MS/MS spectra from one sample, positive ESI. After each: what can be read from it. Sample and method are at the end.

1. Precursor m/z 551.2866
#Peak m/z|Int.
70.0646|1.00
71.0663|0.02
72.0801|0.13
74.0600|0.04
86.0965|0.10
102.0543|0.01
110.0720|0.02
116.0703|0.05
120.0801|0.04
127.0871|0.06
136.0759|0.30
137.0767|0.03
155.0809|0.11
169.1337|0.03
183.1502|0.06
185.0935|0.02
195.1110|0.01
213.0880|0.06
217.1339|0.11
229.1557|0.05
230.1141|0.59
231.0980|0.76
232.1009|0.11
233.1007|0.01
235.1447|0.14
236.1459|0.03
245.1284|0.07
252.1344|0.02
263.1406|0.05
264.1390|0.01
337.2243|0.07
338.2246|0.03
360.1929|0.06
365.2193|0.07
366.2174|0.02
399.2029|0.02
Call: Low-mass fragments fit 136.0759 C8H10NO+, 127.0871 C6H11N2O+, 86.0965 C5H12N+, 70.0646 C4H8N+. Commonly read as 136.0759 (tyrosine immonium), 70.0646 (proline immonium), though other structures fit. Retention time: 587 s.

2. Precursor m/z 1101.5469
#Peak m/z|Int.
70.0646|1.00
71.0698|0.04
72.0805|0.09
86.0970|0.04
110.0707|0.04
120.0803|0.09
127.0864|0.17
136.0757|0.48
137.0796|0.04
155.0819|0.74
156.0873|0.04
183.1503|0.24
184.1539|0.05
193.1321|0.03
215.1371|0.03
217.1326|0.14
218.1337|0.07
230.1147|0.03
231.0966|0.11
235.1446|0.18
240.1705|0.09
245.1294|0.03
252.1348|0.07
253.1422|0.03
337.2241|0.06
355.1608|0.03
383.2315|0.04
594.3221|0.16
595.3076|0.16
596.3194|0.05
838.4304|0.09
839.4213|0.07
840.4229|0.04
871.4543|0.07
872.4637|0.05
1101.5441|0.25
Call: Low-mass fragments fit 155.0819 C7H11N2O2+, 136.0757 C8H10NO+, 127.0864 C6H11N2O+, 120.0803 C8H10N+, 72.0805 C4H10N+, 70.0646 C4H8N+. Commonly read as 136.0757 (tyrosine immonium), 70.0646 (proline immonium), though other structures fit. Retention time: 587 s.

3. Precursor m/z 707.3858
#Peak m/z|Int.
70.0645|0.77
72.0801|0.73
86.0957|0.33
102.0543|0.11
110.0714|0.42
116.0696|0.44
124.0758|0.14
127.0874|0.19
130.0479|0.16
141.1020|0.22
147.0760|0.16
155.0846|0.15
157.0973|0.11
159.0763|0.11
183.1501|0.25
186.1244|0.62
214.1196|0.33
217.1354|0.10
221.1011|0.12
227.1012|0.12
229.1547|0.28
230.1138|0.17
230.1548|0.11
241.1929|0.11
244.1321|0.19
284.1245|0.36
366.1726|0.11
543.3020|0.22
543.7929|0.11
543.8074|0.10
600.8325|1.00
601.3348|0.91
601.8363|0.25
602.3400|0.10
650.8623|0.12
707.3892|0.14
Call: Low-mass fragments fit 159.0763 C6H11N2O3+, 157.0973 C7H13N2O2+, 147.0760 C5H11N2O3+, 141.1020 C7H13N2O+, 124.0758 C7H10NO+, 110.0714 C5H8N3+, 102.0543 C4H8NO2+. Commonly read as 110.0714 (histidine immonium), though other structures fit. Retention time: 587 s.

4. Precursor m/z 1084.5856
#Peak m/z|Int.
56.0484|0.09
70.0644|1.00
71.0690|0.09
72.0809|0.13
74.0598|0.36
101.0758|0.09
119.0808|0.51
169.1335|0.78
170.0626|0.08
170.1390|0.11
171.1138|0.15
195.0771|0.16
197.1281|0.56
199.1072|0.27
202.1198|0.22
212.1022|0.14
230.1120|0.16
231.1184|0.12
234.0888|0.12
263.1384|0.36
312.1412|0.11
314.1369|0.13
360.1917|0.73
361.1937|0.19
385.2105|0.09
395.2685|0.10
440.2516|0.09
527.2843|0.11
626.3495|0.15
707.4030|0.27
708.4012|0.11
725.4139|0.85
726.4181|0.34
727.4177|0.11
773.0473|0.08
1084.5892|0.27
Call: Low-mass fragments fit 169.1335 C9H17N2O+, 74.0598 C3H8NO+, 72.0809 C4H10N+. Retention time: 587 s.

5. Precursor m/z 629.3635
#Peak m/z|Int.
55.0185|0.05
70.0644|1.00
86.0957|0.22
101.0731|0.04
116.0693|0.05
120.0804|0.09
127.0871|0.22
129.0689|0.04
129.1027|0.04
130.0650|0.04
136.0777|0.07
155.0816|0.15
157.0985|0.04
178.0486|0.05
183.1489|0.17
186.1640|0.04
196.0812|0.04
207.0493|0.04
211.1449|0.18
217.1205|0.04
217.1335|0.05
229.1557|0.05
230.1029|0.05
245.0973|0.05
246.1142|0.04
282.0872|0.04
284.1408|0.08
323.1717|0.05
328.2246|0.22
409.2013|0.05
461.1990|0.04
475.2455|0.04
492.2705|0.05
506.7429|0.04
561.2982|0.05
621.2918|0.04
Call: Tentative composition C32H49N6O7+. A better scan would help confirm this. (p = 0.68). Retention time: 588 s.
Chance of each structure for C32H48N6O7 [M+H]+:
19% CCC(C)C(NC(=O)C1CCCN1C(=O)C(Cc1ccccc1)NC(=O)C1CCCN1C(=O)CN)C(=O)NC(C(=O)O)C(C)C
81% none of these
Fragment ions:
55.0185: C3H3O+
70.0644: C4H8N+
86.0957: C5H12N+
120.0804: C8H10N+
127.0871: C6H11N2O+
129.0689: C10H9+
129.1027: C6H13N2O+
155.0816: C7H11N2O2+
183.1489: C10H19N2O+
196.0812: C6H14NO6+
207.0493: C7H11O7+
211.1449: C11H19N2O2+
217.1205: C10H13N6+
217.1335: C13H17N2O+
282.0872: C15H12N3O3+
323.1717: C15H23N4O4+
409.2013: C25H29O5+
492.2705: C25H38N3O7+ loss of C7H11N3

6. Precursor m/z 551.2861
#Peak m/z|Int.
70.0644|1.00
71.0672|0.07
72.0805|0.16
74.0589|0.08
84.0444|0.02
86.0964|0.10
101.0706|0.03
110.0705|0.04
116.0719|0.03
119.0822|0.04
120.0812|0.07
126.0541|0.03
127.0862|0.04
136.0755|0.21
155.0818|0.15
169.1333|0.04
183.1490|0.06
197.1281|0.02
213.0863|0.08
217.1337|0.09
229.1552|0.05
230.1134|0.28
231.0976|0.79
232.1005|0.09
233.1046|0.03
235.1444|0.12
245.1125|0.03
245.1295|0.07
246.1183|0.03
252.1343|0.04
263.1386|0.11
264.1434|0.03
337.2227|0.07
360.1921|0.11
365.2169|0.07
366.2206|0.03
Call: Low-mass fragments fit 155.0818 C7H11N2O2+, 136.0755 C8H10NO+, 120.0812 C8H10N+, 86.0964 C5H12N+, 72.0805 C4H10N+. Commonly read as 136.0755 (tyrosine immonium), though other structures fit. Retention time: 588 s.

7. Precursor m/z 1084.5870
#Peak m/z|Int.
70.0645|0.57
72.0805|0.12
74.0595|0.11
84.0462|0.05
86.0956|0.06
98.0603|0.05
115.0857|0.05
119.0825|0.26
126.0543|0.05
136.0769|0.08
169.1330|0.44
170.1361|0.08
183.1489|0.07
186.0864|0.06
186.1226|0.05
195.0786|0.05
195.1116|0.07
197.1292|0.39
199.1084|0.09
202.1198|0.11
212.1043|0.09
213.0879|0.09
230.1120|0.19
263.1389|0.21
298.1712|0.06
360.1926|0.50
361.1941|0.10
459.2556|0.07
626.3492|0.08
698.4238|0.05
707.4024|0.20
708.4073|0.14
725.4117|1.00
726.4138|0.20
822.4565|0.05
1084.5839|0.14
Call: Low-mass fragments fit 98.0603 C5H8NO+, 74.0595 C3H8NO+, 72.0805 C4H10N+. Retention time: 588 s.

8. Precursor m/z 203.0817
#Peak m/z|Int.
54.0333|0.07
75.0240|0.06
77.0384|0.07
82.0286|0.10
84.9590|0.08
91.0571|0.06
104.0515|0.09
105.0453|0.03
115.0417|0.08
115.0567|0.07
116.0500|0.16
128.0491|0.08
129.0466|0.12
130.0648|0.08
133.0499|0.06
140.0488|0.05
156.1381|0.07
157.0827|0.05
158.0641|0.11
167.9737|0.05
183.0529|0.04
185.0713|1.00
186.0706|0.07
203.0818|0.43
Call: Tentatively Vasicinone, O=c1c2ccccc2nc2n1CCC2O (C11H10N2O2, [M+H]+). A better scan would help confirm this. (p = 0.53). Retention time: 589 s.
Chance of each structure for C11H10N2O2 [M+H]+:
53% Vasicinone, O=c1c2ccccc2nc2n1CCC2O
3% 2-(5-methyl-1H-imidazol-2-yl)benzoic acid, Cc1cnc(-c2ccccc2C(=O)O)[nH]1
44% none of these
Fragment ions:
54.0333: C3H4N+ loss of C8H7NO2
77.0384: C6H5+ loss of C5H6N2O2
82.0286: C4H4NO+ loss of C7H7NO
116.0500: C8H6N+ loss of C3H5NO2
128.0491: C9H6N+ loss of C2H5NO2
130.0648: C9H8N+ loss of C2H3NO2
140.0488: C10H6N+ loss of CH5NO2
185.0713: C11H9N2O+ loss of H2O
203.0818: precursor

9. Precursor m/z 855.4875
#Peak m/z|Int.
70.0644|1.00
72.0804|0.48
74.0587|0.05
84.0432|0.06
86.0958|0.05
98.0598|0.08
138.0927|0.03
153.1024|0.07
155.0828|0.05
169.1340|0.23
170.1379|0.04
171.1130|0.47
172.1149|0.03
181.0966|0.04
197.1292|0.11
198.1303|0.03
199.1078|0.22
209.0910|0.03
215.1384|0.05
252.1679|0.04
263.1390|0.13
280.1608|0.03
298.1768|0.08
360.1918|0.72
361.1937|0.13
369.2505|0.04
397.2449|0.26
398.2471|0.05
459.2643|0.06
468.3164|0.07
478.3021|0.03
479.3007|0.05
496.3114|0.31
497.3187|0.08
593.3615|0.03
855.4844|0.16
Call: Low-mass fragments fit 171.1130 C8H15N2O2+, 169.1340 C9H17N2O+, 153.1024 C8H13N2O+, 98.0598 C5H8NO+, 72.0804 C4H10N+. Retention time: 589 s.

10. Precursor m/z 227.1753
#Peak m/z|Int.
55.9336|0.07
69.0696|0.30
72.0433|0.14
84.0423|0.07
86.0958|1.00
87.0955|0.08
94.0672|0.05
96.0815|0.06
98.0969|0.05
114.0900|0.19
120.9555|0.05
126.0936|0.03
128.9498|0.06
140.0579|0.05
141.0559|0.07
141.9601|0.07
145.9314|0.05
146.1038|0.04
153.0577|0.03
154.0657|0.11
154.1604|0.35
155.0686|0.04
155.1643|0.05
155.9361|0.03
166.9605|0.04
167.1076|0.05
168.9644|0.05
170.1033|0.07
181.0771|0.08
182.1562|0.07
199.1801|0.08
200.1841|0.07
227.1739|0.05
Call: Ion formula C12H23N2O2+; adduct and structure open. Class: Carboxylic acids and derivatives. A better scan would help confirm this. (p = 0.97). Retention time: 589 s.
Chance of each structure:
17% Cyclo(L-leucyl-leucyl), CC(C)CC1NC(=O)C(CC(C)C)NC1=O as [M+H]+
11% Cyclo-(Leu-Ile), CCC(C)C1N=C(O)C(CC(C)C)N=C1O as [M+H]+
6% Leucylleucine, CC(C)CC(N)C(=O)NC(CC(C)C)C(=O)O as [M+H-H2O]+
66% none of these
Fragment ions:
69.0696: C5H9+ loss of C7H14N2O2
86.0958: C5H12N+ loss of C7H11NO2
96.0815: C6H10N+ loss of C6H13NO2
98.0969: C6H12N+ loss of C6H11NO2
167.1076: C10H15O2+ loss of C2H8N2
199.1801: C11H23N2O+ loss of CO
227.1739: precursor

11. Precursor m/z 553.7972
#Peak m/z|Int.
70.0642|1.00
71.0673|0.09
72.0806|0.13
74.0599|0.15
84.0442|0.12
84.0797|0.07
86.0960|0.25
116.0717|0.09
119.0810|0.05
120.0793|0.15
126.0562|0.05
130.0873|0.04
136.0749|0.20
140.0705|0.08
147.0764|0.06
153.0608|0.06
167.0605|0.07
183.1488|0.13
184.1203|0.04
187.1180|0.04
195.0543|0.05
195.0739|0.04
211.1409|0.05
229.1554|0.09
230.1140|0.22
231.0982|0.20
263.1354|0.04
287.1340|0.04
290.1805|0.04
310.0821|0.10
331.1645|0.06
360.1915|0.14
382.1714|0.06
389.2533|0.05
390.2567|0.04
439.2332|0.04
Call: Low-mass fragments fit 147.0764 C5H11N2O3+, 140.0705 C7H10NO2+, 119.0810 C4H11N2O2+, 86.0960 C5H12N+, 84.0442 C4H6NO+, 74.0599 C3H8NO+, 72.0806 C4H10N+. Commonly read as 86.0960 (leucine or isoleucine immonium), though other structures fit. Retention time: 589 s.

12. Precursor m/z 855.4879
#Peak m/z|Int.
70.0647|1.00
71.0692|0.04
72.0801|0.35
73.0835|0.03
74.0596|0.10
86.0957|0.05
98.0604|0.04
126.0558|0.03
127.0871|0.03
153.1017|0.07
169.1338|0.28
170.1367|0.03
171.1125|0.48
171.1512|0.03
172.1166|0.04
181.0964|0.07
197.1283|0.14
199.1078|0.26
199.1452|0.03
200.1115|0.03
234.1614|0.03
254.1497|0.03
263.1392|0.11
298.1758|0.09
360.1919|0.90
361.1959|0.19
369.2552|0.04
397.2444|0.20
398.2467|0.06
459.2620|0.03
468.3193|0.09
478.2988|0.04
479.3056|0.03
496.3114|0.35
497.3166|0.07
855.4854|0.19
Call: Low-mass fragments fit 169.1338 C9H17N2O+, 74.0596 C3H8NO+, 70.0647 C4H8N+. Commonly read as 70.0647 (proline immonium), though other structures fit. Retention time: 590 s.

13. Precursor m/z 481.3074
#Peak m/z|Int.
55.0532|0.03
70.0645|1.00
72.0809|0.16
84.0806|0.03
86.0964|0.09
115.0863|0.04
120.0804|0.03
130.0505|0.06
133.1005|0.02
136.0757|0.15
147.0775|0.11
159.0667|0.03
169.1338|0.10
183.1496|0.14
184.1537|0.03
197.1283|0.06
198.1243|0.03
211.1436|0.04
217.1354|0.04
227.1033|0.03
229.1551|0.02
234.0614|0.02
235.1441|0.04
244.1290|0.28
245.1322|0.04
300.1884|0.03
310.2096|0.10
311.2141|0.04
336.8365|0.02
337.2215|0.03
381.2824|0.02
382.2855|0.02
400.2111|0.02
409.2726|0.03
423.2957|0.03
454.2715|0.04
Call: Low-mass fragments fit 169.1338 C9H17N2O+, 136.0757 C8H10NO+, 130.0505 C5H8NO3+, 86.0964 C5H12N+, 72.0809 C4H10N+, 70.0645 C4H8N+. Commonly read as 70.0645 (proline immonium), though other structures fit. Retention time: 590 s.

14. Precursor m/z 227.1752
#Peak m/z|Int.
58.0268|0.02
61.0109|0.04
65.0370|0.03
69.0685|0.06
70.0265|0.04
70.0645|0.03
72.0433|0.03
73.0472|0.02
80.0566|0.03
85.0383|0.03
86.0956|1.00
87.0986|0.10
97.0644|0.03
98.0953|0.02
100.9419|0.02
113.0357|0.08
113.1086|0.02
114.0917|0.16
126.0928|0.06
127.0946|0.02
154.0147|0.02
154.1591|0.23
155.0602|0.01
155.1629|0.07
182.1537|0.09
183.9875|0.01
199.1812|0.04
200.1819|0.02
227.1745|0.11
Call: Ion formula C12H23N2O2+; adduct and structure open. Class: Carboxylic acids and derivatives. A better scan would help confirm this. (p = 0.97). Retention time: 590 s.
Chance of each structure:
23% Leucylleucine, CC(C)CC(N)C(=O)NC(CC(C)C)C(=O)O as [M+H-H2O]+
19% Cyclo(L-leucyl-leucyl), CC(C)CC1NC(=O)C(CC(C)C)NC1=O as [M+H]+
16% Cyclo-(Leu-Ile), CCC(C)C1N=C(O)C(CC(C)C)N=C1O as [M+H]+
42% none of these
Fragment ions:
86.0956: C5H12N+ loss of C7H11NO2
114.0917: C6H12NO+ loss of C6H11NO
154.1591: C10H20N+ loss of C2H3NO2
182.1537: C11H20NO+ loss of CH3NO
199.1812: C11H23N2O+ loss of CO
227.1745: precursor

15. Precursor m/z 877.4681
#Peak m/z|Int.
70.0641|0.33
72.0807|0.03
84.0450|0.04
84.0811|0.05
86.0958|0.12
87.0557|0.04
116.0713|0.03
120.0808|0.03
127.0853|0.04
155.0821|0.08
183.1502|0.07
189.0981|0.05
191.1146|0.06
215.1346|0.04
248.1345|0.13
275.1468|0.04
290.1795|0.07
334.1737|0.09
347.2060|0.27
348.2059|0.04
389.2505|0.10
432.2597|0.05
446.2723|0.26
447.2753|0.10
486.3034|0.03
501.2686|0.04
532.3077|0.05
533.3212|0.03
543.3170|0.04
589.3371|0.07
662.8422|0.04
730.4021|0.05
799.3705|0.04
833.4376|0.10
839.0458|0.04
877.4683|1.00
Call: Low-mass fragments fit 155.0821 C7H11N2O2+, 120.0808 C8H10N+, 87.0557 C3H7N2O+, 86.0958 C5H12N+, 84.0811 C5H10N+, 84.0450 C4H6NO+, 72.0807 C4H10N+. Commonly read as 86.0958 (leucine or isoleucine immonium), though other structures fit. Retention time: 590 s.

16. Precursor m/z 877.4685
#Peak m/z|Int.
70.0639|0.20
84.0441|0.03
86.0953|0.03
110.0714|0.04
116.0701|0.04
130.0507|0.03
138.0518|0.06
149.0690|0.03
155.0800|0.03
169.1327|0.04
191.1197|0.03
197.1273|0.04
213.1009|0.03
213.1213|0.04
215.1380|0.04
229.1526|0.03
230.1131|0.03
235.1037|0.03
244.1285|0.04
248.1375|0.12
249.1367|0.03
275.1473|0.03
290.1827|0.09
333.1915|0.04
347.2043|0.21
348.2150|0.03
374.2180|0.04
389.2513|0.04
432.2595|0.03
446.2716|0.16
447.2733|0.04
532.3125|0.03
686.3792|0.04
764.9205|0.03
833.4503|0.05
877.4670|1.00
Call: Low-mass fragments fit 116.0701 C5H10NO2+, 110.0714 C5H8N3+, 84.0441 C4H6NO+. Commonly read as 110.0714 (histidine immonium), 84.0441 (glutamate or glutamine fragment), though other structures fit. Retention time: 591 s.

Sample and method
Species: Pseudomonas aeruginosa
Instrument: timsTOF Pro
Study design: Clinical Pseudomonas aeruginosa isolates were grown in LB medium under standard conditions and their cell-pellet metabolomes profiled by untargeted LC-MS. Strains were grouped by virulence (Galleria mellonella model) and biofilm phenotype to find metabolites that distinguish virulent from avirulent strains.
Material: bacterial cell pellet
Extract: methanol
Method: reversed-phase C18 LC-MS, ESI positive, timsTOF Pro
Medium: LB medium
Strain: isolate MHH17546
Time: grown to OD600 about 2
Dataset: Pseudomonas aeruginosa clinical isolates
Keywords: Pseudomonas aeruginosa
